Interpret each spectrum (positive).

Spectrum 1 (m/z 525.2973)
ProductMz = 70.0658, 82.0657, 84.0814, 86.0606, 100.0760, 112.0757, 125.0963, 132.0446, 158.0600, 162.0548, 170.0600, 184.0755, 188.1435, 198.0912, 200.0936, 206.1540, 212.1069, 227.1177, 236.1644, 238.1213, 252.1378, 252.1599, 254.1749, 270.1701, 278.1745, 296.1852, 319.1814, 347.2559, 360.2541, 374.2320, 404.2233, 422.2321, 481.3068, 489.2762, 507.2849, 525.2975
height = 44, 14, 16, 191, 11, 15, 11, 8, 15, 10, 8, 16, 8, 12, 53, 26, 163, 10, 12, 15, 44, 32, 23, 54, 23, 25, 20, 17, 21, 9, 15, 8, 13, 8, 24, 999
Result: Fragments with one fitting formula: 125.0963 C8H13O+, 112.0757 C6H10NO+, 100.0760 C5H10NO+, 86.0606 C4H8NO+, 84.0814 C5H10N+, 82.0657 C5H8N+, 70.0658 C4H8N+. Often a marker: 70.0658 (proline immonium); isomers are possible. Ranked ion formulas (unconfirmed): C30H41N2O6+ (score 0.35, explains 100%); C27H45N2O6S+ (score 0.08, explains 96%). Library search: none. Eluted at 5.6 min.

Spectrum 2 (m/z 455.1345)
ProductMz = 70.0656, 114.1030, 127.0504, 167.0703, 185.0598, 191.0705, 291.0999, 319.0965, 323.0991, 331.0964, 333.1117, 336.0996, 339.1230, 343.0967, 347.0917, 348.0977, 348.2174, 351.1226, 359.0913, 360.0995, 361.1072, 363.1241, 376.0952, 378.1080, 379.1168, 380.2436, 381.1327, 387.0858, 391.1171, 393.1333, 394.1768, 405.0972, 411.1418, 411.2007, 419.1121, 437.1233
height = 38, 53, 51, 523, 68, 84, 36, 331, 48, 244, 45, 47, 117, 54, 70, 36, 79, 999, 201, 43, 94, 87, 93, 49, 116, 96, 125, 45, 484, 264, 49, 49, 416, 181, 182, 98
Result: Best ion formula, uncertain: C24H23O9+. Estimated probability 0.84. Eluted at 5.6 min.
Peak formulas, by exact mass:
437.1233 = C24H21O8+ (H2O lost)
419.1121 = C24H19O7+ (2 H2O lost)
405.0972 = C23H17O7+ (CH6O2 lost)
393.1333 = C23H21O6+ (CH2O3 lost)
391.1171 = C23H19O6+ (CH2O2 + H2O lost)
387.0858 = C23H15O6+ (CH8O3 lost)
381.1327 = C22H21O6+ (C2H2O3 lost)
379.1168 = C22H19O6+ (C2H4O3 lost)
363.1241 = C22H19O5+ (C2H4O4 lost)
361.1072 = C22H17O5+ (C2H6O4 lost)
359.0913 = C22H15O5+ (C2H8O4 lost)
351.1226 = C21H19O5+
347.0917 = C21H15O5+
343.0967 = C22H15O4+
339.1230 = C20H19O5+
333.1117 = C21H17O4+
331.0964 = C21H15O4+
319.0965 = C20H15O4+
191.0705 = C11H11O3+
185.0598 = C12H9O2+
167.0703 = C9H11O3+

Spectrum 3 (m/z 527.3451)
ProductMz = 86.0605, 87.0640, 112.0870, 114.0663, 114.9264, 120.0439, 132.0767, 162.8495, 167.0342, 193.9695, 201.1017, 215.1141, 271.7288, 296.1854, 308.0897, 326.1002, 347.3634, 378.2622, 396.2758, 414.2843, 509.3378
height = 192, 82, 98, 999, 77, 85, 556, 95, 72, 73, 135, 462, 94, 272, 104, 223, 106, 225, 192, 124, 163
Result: Fragments with one fitting formula: 114.0663 C4H8N3O+, 112.0870 C5H10N3+, 86.0605 C4H8NO+. Ranked ion formulas (unconfirmed): C26H47N4O7+ (score 0.10, explains 65%). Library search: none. Eluted at 5.6 min.

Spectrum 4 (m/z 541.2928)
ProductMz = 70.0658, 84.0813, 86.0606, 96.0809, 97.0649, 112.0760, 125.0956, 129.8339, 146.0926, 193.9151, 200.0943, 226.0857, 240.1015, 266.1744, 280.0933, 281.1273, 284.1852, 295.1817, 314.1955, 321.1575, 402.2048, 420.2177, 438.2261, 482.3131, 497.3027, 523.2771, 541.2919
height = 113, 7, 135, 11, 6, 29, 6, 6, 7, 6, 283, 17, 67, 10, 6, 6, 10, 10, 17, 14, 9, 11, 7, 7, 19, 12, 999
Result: Fragments with one fitting formula: 112.0760 C6H10NO+, 86.0606 C4H8NO+, 70.0658 C4H8N+. Often a marker: 70.0658 (proline immonium); isomers are possible. No formula scored well. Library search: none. Eluted at 5.6 min.

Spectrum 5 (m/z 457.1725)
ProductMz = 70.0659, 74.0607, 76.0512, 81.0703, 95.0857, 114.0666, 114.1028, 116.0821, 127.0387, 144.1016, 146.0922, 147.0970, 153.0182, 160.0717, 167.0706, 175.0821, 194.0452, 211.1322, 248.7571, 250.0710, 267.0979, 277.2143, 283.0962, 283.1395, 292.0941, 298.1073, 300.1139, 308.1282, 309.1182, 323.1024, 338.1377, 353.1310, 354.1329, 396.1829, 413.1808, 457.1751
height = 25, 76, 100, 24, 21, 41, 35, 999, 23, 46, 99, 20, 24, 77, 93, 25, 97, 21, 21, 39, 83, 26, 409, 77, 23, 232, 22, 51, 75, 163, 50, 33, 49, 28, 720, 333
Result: Fragments with one fitting formula: 146.0922 C5H12N3O2+, 74.0607 C3H8NO+. Ranked ion formulas (unconfirmed): C22H25N4O7+ (score 0.15, explains 100%). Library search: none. Eluted at 5.7 min.

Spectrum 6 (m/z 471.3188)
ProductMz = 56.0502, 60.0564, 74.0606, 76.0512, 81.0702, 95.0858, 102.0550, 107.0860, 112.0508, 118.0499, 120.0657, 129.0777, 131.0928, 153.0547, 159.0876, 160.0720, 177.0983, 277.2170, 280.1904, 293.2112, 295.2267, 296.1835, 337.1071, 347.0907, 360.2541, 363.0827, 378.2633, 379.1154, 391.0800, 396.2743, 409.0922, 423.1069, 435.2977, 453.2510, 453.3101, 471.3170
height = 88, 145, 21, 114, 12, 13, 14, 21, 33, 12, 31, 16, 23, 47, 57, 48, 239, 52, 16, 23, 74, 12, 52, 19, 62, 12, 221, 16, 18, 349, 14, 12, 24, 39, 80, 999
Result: Precursor loses H2O to 453.3101. Fragments with one fitting formula: 120.0657 C4H10NO3+, 107.0860 C8H11+, 74.0606 C3H8NO+, 56.0502 C3H6N+. Ranked ion formulas (unconfirmed): C23H43N4O6+ (score 0.24, explains 87%). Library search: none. Eluted at 5.7 min.

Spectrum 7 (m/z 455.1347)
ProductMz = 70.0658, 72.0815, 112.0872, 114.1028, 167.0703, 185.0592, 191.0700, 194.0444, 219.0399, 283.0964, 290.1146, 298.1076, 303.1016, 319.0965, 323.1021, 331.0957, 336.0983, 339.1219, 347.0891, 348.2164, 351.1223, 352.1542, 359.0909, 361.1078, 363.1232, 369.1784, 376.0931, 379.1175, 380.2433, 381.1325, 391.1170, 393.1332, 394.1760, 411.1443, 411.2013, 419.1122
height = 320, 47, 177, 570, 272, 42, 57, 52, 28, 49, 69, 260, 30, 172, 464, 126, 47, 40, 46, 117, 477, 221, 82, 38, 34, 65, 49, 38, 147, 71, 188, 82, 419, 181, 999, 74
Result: Precursor loses CO2 to 411.1443. Fragments with one fitting formula: 70.0658 C4H8N+. Often a marker: 70.0658 (proline immonium); isomers are possible. No formula scored well. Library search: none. Eluted at 5.7 min.

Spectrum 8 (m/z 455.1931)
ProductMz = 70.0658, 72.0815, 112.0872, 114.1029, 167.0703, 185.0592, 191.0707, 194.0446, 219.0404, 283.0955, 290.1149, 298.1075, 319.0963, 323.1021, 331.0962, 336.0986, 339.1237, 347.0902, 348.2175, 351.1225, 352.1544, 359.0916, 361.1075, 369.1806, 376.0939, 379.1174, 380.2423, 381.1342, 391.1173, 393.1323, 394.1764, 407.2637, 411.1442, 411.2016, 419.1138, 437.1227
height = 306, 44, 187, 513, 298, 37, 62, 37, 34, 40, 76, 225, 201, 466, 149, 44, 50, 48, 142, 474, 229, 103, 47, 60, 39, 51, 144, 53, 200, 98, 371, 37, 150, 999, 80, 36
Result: Fragments with one fitting formula: 70.0658 C4H8N+. Often a marker: 70.0658 (proline immonium); isomers are possible. Ranked ion formulas (unconfirmed): C23H27N4O6+ (score 0.24, explains 89%). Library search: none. Eluted at 5.7 min.

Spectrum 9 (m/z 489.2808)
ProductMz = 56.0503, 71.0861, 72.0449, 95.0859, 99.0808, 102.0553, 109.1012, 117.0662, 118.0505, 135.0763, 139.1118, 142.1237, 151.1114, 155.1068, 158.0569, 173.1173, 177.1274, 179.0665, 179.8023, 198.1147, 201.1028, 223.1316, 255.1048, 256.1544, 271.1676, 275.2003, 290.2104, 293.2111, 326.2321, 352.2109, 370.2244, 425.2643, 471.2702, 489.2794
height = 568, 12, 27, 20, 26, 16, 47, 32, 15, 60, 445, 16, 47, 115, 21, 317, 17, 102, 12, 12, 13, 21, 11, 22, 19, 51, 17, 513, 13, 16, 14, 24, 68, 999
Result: Precursor loses H2O to 471.2702. Ranked ion formulas (unconfirmed): C23H41N2O9+ (score 0.66, explains 95%). Top candidate: [M+H]+ of C23H40N2O9. Under C23H41N2O9+: assigned ions: 471.2702 C23H39N2O8+, 425.2643 C22H37N2O6+, 293.2111 C18H29O3+, 275.2003 C18H27O2+, 179.0665 C5H11N2O5+, 173.1173 C9H17O3+, 155.1068 C9H15O2+, 151.1114 C10H15O+, 139.1118 C9H15O+, 135.0763 C4H11N2O3+, 117.0662 C4H9N2O2+, 109.1012 C8H13+, 99.0808 C6H11O+, 72.0449 C3H6NO+, 56.0503 C3H6N+. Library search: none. Eluted at 5.7 min.

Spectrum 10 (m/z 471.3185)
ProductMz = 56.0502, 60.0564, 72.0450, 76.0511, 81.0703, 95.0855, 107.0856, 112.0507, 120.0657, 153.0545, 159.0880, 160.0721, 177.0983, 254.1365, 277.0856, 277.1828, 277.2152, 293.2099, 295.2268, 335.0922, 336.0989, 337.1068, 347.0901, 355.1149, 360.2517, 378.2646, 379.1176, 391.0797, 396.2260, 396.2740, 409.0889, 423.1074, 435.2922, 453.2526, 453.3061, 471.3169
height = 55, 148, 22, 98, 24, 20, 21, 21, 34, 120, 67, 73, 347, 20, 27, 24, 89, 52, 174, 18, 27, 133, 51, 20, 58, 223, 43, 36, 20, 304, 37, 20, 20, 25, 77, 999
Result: Fragments with one fitting formula: 120.0657 C4H10NO3+, 112.0507 C4H6N3O+, 107.0856 C8H11+, 95.0855 C7H11+, 81.0703 C6H9+, 72.0450 C3H6NO+, 56.0502 C3H6N+. Ranked ion formulas (unconfirmed): C23H43N4O6+ (score 0.15, explains 81%). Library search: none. Eluted at 5.7 min.

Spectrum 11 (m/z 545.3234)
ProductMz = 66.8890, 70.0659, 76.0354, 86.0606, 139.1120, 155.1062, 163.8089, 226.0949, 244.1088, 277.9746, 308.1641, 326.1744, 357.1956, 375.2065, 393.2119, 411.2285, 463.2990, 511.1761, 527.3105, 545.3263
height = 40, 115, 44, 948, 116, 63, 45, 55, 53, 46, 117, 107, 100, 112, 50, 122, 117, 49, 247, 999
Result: Fragments with one fitting formula: 139.1120 C9H15O+, 86.0606 C4H8NO+, 70.0659 C4H8N+. No formula scored well. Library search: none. Eluted at 5.7 min.

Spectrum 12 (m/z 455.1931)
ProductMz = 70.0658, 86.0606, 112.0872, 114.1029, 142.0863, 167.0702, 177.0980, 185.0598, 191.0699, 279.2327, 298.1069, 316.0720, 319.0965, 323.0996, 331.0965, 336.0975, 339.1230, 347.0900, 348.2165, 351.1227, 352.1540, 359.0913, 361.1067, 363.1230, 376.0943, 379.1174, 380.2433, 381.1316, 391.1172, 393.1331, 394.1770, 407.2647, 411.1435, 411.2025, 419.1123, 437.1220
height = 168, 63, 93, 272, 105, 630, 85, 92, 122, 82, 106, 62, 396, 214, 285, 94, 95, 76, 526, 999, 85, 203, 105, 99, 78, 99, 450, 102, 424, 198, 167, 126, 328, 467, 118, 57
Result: Precursor loses CO2 to 411.2025. Fragments with one fitting formula: 86.0606 C4H8NO+, 70.0658 C4H8N+. Often a marker: 70.0658 (proline immonium); isomers are possible. No formula scored well. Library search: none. Eluted at 5.7 min.

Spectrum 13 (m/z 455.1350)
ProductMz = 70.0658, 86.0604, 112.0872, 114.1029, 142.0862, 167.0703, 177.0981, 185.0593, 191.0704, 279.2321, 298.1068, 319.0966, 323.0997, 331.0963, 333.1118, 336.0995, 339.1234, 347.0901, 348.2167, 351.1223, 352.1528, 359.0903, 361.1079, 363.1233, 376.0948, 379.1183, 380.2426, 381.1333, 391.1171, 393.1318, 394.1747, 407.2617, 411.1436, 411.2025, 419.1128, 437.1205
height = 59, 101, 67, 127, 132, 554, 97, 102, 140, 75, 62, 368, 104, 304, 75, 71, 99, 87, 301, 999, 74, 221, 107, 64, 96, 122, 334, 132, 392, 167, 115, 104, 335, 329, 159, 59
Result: Best ion formula, uncertain: C24H23O9+. Estimated probability 0.84. Eluted at 5.7 min.
Peak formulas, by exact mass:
419.1128 = C24H19O7+ (2 H2O lost)
411.1436 = C23H23O7+ (CO2 lost)
393.1318 = C23H21O6+ (CH2O3 lost)
391.1171 = C23H19O6+ (CH2O2 + H2O lost)
381.1333 = C22H21O6+ (C2H2O3 lost)
379.1183 = C22H19O6+ (C2H4O3 lost)
363.1233 = C22H19O5+ (C2H4O4 lost)
361.1079 = C22H17O5+ (C2H6O4 lost)
359.0903 = C22H15O5+ (C2H8O4 lost)
351.1223 = C21H19O5+
347.0901 = C21H15O5+
339.1234 = C20H19O5+
333.1118 = C21H17O4+
331.0963 = C21H15O4+
319.0966 = C20H15O4+
191.0704 = C11H11O3+
185.0593 = C12H9O2+
167.0703 = C9H11O3+

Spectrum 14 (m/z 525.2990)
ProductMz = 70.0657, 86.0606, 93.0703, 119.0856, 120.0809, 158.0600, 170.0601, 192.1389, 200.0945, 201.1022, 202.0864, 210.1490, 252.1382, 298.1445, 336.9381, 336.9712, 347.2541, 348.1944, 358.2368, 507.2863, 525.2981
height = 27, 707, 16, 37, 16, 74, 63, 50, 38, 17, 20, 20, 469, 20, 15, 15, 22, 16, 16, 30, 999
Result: Ranked ion formulas (unconfirmed): C27H45N2O6S+ (score 0.55, explains 91%). Under C27H45N2O6S+: assigned ions: 252.1382 C17H18NO+, 192.1389 C12H18NO+, 170.0601 C11H8NO+, 158.0600 C10H8NO+, 119.0856 C9H11+, 86.0606 C4H8NO+. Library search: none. Eluted at 5.7 min.

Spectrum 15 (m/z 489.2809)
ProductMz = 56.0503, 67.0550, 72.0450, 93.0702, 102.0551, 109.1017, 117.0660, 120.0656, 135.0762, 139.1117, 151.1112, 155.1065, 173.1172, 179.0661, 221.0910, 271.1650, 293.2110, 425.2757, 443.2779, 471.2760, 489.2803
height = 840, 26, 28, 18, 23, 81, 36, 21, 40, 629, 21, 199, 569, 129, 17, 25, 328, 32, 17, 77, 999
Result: Ranked ion formulas (unconfirmed): C23H41N2O9+ (score 0.85, explains 91%). Top candidate: [M+H]+ of C23H40N2O9. Under C23H41N2O9+: main product ions: 293.2110 C18H29O3+, 179.0661 C5H11N2O5+, 173.1172 C9H17O3+, 155.1065 C9H15O2+, 139.1117 C9H15O+, 135.0762 C4H11N2O3+, 117.0660 C4H9N2O2+, 109.1017 C8H13+, 56.0503 C3H6N+. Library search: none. Eluted at 5.7 min.

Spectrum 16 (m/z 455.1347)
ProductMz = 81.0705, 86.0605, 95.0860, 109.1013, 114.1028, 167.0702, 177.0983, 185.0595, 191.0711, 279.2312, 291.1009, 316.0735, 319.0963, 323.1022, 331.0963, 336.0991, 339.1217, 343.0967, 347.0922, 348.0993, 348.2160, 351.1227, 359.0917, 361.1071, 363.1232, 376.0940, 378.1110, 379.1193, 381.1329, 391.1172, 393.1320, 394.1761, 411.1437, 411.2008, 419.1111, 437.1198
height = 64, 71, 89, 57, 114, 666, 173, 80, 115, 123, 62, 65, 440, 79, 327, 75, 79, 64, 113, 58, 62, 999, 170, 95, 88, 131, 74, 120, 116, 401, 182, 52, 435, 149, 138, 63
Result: Best ion formula, uncertain: C24H23O9+. Estimated probability 0.84. Eluted at 5.7 min.
Peak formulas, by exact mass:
419.1111 = C24H19O7+ (2 H2O lost)
411.1437 = C23H23O7+ (CO2 lost)
393.1320 = C23H21O6+ (CH2O3 lost)
391.1172 = C23H19O6+ (CH2O2 + H2O lost)
381.1329 = C22H21O6+ (C2H2O3 lost)
379.1193 = C22H19O6+ (C2H4O3 lost)
376.0940 = C22H16O6+•
363.1232 = C22H19O5+ (C2H4O4 lost)
361.1071 = C22H17O5+ (C2H6O4 lost)
359.0917 = C22H15O5+ (C2H8O4 lost)
351.1227 = C21H19O5+
347.0922 = C21H15O5+
343.0967 = C22H15O4+
339.1217 = C20H19O5+
331.0963 = C21H15O4+
319.0963 = C20H15O4+
291.1009 = C19H15O3+
191.0711 = C11H11O3+
185.0595 = C12H9O2+
167.0702 = C9H11O3+
109.1013 = C8H13+
95.0860 = C7H11+
81.0705 = C6H9+

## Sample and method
Organism: Indigofera suffruticosa
Mass spectrometer: Orbitrap Fusion
Sample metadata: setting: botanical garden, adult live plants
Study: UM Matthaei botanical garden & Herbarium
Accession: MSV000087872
